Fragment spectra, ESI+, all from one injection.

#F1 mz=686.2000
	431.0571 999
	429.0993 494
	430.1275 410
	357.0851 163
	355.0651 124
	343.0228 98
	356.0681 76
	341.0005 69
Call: Reads as siloxane background ion. A better scan would help confirm this. Retention time: 21.8 min.

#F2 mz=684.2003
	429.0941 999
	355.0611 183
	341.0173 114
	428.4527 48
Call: Reads as siloxane background ion. A better scan would help confirm this. Retention time: 21.9 min.

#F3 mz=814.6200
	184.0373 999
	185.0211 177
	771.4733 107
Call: A weak lead: PC 38:3, C46H86NO8P, [M+H]+. The selected precursor is its M+2 isotope peak. Retention time: 21.6 min.

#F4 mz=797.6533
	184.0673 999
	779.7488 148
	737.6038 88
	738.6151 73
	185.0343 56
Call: Best ion formula, uncertain: C46H90N2O6P+. A better scan would help confirm this. Retention time: 21.6 min.

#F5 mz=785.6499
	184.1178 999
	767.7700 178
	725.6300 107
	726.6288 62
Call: Best ion formula, uncertain: C45H90N2O6P+. Much of the strong signal is not assigned to this ion. Retention time: 22.0 min.

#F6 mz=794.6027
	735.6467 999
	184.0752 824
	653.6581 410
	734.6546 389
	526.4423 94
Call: Ion formula C46H85NO7P+; adduct and structure open. Much of the strong signal is not assigned to this ion. Retention time: 21.7 min.

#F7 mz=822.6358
	184.0368 999 [C4H11NO5P+]
	763.5991 692 [C46H84O6P+ (loss of C2H5NO)]
	639.5583 111 [C42H73NO3+•]
	822.6437 67 [C48H89NO7P+ (precursor)]
	762.8831 58
Call: Best ion formula, uncertain: C48H89NO7P+. A better scan would help confirm this. Retention time: 21.7 min.

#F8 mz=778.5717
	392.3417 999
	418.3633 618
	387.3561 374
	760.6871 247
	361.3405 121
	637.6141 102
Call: Best ion formula, uncertain: C45H81NO7P+. A better scan would help confirm this. Retention time: 22.0 min.

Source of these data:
Species: Homo sapiens
Mass spectrometer: LTQ Velos ETD
Clinical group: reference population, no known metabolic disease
Method: LC-MS/MS lipidomics positive mode
Material: blood plasma
Project: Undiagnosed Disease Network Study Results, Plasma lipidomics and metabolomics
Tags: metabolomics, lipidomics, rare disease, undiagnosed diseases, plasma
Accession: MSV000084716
